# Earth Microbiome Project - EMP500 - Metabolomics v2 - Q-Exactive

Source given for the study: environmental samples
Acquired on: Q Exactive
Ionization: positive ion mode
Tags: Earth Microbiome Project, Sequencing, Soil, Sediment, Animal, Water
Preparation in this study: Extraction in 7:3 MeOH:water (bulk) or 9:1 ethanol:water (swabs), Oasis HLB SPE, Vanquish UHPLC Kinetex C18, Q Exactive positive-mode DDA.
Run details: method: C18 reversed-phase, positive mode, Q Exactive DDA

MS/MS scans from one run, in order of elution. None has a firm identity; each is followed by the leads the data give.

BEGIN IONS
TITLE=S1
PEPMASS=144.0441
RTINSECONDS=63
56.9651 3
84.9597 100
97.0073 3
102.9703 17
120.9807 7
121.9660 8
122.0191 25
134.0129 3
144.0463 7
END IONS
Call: Tentative composition C9H6NO+. A better scan would help confirm this. Some main peaks are unassigned, so the spectrum may be mixed.

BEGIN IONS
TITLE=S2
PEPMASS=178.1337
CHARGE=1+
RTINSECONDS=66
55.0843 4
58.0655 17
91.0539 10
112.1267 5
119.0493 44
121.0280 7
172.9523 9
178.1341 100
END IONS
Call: Tentative composition C10H16N3+.

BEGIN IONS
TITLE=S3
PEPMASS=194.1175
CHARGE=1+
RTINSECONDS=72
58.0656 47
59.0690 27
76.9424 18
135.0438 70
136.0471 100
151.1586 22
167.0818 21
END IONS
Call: Ion C11H16NO2+, likely [M+H]+ of C11H15NO2; structure open. Some main peaks are unassigned, so the spectrum may be mixed.

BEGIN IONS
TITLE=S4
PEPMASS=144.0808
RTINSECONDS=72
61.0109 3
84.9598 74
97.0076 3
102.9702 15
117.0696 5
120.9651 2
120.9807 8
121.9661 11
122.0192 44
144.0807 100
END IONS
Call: Ion formula C10H10N+; adduct and structure open. A better scan would help confirm this. Some main peaks are unassigned, so the spectrum may be mixed.

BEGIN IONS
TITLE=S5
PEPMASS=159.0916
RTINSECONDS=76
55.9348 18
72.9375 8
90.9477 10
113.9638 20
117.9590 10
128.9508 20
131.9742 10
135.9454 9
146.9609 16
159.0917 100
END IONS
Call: Ion formula C10H11N2+; adduct and structure open. A better scan would help confirm this.

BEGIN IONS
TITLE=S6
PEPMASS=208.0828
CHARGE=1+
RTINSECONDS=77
60.0813 4
68.9726 4
123.1027 4
149.0597 21
162.0536 4
180.0515 100 C6H6N5O2+ (loss of C2H4)
181.0358 12
184.9676 5
186.9487 4
208.0828 97 C8H10N5O2+ (precursor)
END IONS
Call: Tentative composition C8H10N5O2+.

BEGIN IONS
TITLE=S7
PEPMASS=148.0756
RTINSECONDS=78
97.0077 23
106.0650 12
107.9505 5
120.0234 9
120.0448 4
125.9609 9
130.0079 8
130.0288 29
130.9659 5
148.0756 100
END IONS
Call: Ion C9H10NO+, likely [M+H]+ of C9H9NO; structure open.

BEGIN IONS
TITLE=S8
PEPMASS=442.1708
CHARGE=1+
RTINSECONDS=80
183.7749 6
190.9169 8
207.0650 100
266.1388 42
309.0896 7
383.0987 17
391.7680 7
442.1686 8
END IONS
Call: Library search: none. Formula: undetermined. Mass differences fit C3H9N to 383.0987, C6H8O6 to 266.1388.

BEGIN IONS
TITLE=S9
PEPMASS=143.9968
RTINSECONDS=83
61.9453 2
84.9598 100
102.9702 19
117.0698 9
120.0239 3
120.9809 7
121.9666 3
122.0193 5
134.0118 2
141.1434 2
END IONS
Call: Likely inorganic or metal-containing ion.

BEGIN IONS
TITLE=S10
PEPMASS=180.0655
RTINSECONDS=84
55.0484 5
64.9386 7
105.0337 40 C7H5O+ (loss of C2H5NO2)
120.0808 100
174.9840 10
END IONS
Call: Ion C9H10NO3+, likely [M+H]+ of C9H9NO3; structure open. A better scan would help confirm this.
Structure candidates for C9H9NO3 [M+H]+, most likely first: Hippuric acid, O=C(O)CNC(=O)c1ccccc1 0.31; endo-N-Hydroxy-5-norbornene-2,3-dicarboximide, O=C1C2C3C=CC(C3)C2C(=O)N1O 0.05; O=C(O)CNC=C1C=CC=CC1=O 0.03; other 0.61

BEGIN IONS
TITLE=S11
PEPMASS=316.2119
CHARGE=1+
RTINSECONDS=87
84.0808 6 C5H10N+
85.0648 7 C5H9O+
102.0915 10 C5H12NO+
115.0385 6 C5H7O3+
159.0654 28 C7H11O4+ (loss of C9H19NO)
176.0918 25 C7H14NO4+ (loss of C9H16O)
216.1232 94 C10H18NO4+ (loss of C6H12O)
287.1491 5
298.2025 4
316.2117 100 C16H30NO5+ (precursor)
END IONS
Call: [M+H]+ of C16H29NO5; best candidate, uncertain: COC(=O)CCC(=O)OCCN1C(C)(C)CC(O)CC1(C)C.
Structure candidates for C16H29NO5 [M+H]+, most likely first: COC(=O)CCC(=O)OCCN1C(C)(C)CC(O)CC1(C)C 0.65; C=C(CC(=O)OC)OOCCN1C(C)(C)CC(O)CC1(C)C 0.06; COC(=O)CCC(=O)OCCN1C(C)(C)CCC(O)C1(C)C 0.03; other 0.26

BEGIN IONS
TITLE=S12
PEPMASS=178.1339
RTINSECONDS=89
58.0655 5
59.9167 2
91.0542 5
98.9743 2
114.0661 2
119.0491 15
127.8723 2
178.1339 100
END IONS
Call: Tentative composition C10H16N3+.

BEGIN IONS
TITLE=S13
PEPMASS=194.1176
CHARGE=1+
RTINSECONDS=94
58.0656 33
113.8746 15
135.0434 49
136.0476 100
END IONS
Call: Ion C11H16NO2+, likely [M+H]+ of C11H15NO2; structure open. Some main peaks are unassigned, so the spectrum may be mixed.

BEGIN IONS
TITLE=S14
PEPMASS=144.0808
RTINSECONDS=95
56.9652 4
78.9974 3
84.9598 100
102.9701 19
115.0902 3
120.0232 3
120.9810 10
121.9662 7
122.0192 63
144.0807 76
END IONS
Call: Ion formula C10H10N+; adduct and structure open. A better scan would help confirm this. Some main peaks are unassigned, so the spectrum may be mixed.

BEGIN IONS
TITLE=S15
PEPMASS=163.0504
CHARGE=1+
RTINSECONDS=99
63.9726 3
80.9452 5
89.0381 4 C7H5+ (loss of CH2N2O2)
116.9660 7
128.0181 7
139.9819 18
146.0236 63
163.0498 100 C8H7N2O2+ (precursor)
END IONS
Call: [M+H]+ of C8H6N2O2; best candidate, uncertain: Benzoyleneurea, Oc1nc(O)c2ccccc2n1. Class: Diazanaphthalenes.
Structure candidates for C8H6N2O2 [M+H]+, most likely first: Benzoyleneurea, Oc1nc(O)c2ccccc2n1 0.67; other 0.33

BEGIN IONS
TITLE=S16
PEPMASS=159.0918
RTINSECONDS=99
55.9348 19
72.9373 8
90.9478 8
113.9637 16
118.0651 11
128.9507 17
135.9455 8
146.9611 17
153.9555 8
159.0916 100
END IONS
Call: Likely inorganic or metal-containing ion.

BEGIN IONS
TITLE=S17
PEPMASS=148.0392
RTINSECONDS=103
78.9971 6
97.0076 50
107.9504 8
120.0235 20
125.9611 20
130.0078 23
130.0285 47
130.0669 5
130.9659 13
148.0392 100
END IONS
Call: Ion C8H6NO2+, likely [M+H]+ of C8H5NO2; structure open.

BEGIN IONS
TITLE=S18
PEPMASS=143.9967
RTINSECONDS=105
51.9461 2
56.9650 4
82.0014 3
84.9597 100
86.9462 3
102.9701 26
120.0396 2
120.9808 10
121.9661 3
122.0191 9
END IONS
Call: Likely inorganic or metal-containing ion.

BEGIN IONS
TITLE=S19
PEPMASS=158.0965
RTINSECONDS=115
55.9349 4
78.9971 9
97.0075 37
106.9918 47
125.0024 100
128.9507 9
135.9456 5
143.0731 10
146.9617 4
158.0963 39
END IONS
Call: Ion formula C11H12N+; adduct and structure open. A better scan would help confirm this. Some main peaks are unassigned, so the spectrum may be mixed.

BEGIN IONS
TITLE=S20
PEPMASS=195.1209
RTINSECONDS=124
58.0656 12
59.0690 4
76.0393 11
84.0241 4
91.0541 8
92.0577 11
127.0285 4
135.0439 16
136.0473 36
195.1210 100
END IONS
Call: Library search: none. Formula: undetermined. Mass differences fit C3H9N to 136.0473. Small ions: 91.0541 C7H7+, 58.0656 C3H8N+. Often a marker: 91.0541 (benzyl or tropylium); isomers are possible.

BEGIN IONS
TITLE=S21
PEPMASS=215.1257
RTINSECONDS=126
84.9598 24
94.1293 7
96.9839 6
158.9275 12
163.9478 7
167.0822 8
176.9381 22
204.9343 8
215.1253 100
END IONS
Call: Likely inorganic or metal-containing ion.

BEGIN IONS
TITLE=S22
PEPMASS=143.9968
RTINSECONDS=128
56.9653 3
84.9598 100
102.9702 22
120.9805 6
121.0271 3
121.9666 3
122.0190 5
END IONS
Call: Likely inorganic or metal-containing ion.

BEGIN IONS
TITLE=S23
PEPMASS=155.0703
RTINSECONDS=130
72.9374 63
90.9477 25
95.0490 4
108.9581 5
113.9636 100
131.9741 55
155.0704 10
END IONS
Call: Ion formula C8H11O3+; adduct and structure open. Some main peaks are unassigned, so the spectrum may be mixed.

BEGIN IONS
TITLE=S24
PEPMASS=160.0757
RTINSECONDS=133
56.9425 4
72.0808 4
72.9375 4
75.9239 3
113.9635 18
117.0570 6 C8H7N+•
131.9742 11
132.0812 4 C9H10N+ (loss of CO)
145.0522 35 C9H7NO+•
160.0756 100 C10H10NO+ (precursor)
END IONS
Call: [M+H]+ of C10H9NO; best candidate, uncertain: 6-methoxyquinoline, COc1ccc2ncccc2c1. Class: Quinolines and derivatives.
Structure candidates, most likely first: 6-methoxyquinoline, COc1ccc2ncccc2c1 as [M+H]+ 0.55; 8-methoxyquinoline, COc1cccc2cccnc12 as [M+H]+ 0.06; (5-methoxy-1H-indol-3-yl)methanol, COc1ccc2[nH]cc(CO)c2c1 as [M+H-H2O]+ 0.03; other 0.36

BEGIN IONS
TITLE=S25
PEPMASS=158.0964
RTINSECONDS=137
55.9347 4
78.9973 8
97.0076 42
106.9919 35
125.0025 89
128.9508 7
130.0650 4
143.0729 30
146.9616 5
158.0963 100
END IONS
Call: Ion formula C11H12N+; adduct and structure open. A better scan would help confirm this. Some main peaks are unassigned, so the spectrum may be mixed.

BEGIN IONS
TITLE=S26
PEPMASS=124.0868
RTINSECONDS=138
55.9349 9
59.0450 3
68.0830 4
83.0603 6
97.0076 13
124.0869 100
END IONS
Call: Tentative composition C6H10N3+.

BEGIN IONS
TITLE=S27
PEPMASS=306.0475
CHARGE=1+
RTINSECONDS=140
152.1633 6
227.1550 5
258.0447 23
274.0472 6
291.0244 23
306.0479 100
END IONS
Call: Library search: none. Candidate ion formulas, none certain: C13H18Cl2NOS+ (score 0.10, explains 57%). Mass differences fit CH4S to 258.0447.

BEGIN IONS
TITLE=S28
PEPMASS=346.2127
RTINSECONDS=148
110.0711 37 C5H8N3+
124.0758 31 C7H10NO+
126.0914 28 C7H12NO+
134.0962 59 C9H12N+
150.0910 40 C9H12NO+ (loss of C10H16N2O2)
152.1069 72 C9H14NO+ (loss of C10H14N2O2)
156.0767 46 C6H10N3O2+ (loss of C13H18O)
176.1071 100 C11H14NO+ (loss of C8H14N2O2)
178.1225 25 C11H16NO+ (loss of C8H12N2O2)
261.1601 48 C15H21N2O2+ (loss of C4H7NO)
END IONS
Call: Ion formula C19H28N3O3+; adduct and structure open. A better scan would help confirm this.

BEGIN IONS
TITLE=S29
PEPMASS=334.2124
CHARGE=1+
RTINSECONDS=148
62.0375 4
86.0601 100 C4H8NO+
164.1069 96 C10H14NO+ (loss of C8H14N2O2)
249.1600 53 C14H21N2O2+ (loss of C4H7NO)
280.0237 5
329.2445 5
334.2128 60 C18H28N3O3+ (precursor)
END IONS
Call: Ion C18H28N3O3+, likely [M+H]+ of C18H27N3O3; structure open.

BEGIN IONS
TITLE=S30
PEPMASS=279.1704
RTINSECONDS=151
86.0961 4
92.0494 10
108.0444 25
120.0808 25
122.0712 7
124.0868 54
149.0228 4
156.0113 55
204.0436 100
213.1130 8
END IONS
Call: Tentative composition C15H23N2O3+.

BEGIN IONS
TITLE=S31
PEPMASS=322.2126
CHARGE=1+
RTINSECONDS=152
61.0117 1
70.0653 3 C4H8N+
98.0600 49 C5H8NO+
124.0759 3 C7H10NO+ (loss of C10H18N2O2)
126.0912 2
152.1069 36 C9H14NO+ (loss of C8H14N2O2)
207.8031 1
237.1597 55 C13H21N2O2+ (loss of C4H7NO)
279.7637 1
322.2123 100 C17H28N3O3+ (precursor)
END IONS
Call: Ion C17H28N3O3+, likely [M+H]+ of C17H27N3O3; structure open.

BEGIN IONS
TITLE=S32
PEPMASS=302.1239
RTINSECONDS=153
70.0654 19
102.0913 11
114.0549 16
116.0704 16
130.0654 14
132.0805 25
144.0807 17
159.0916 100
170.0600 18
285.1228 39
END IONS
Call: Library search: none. Formula: undetermined. Small ions: 159.0916 C10H11N2+, 132.0805 C9H10N+, 116.0704 C5H10NO2+, 114.0549 C5H8NO2+, 102.0913 C5H12NO+, 70.0654 C4H8N+. Often a marker: 159.0916 (tryptophan immonium), 70.0654 (proline immonium); isomers are possible.

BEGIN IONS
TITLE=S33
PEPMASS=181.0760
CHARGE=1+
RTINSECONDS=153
116.9718 6
135.0065 5
154.0649 35 C11H8N+ (loss of HCN)
155.0227 4
181.0756 100 C12H9N2+ (precursor)
END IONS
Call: [M+H]+ of C12H8N2, probably 1,10-Phenanthroline, c1cnc2c(c1)ccc1cccnc12.
Structure candidates for C12H8N2 [M+H]+, most likely first: 1,10-Phenanthroline, c1cnc2c(c1)ccc1cccnc12 0.86; C=C1c2cccnc2-c2ncccc21 0.04; other 0.10

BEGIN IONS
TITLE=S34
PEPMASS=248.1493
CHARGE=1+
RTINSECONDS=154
72.0446 13 C3H6NO+ (loss of C8H16O4)
85.0649 4 C5H9O+ (loss of C6H13NO4)
90.0549 4
116.0339 7 C4H6NO3+ (loss of C7H16O2)
118.0862 100 C5H12NO2+ (*NCCC(=O)OCC)
124.0757 5 C7H10NO+ (loss of C4H12O4)
184.0971 9 C9H14NO3+ (loss of C2H8O2)
202.1069 13 C9H16NO4+ (loss of C2H6O)
230.1385 13 C11H20NO4+ (loss of H2O)
248.1487 5 C11H22NO5+ (precursor)
END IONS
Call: [M+H]+ of C11H21NO5, probably CCOC(=O)CCNC(=O)C(O)C(C)(C)CO. Class: Carboxylic acids and derivatives.
Structure candidates for C11H21NO5 [M+H]+, most likely first: CCOC(=O)CCNC(=O)C(O)C(C)(C)CO 0.74; other 0.26
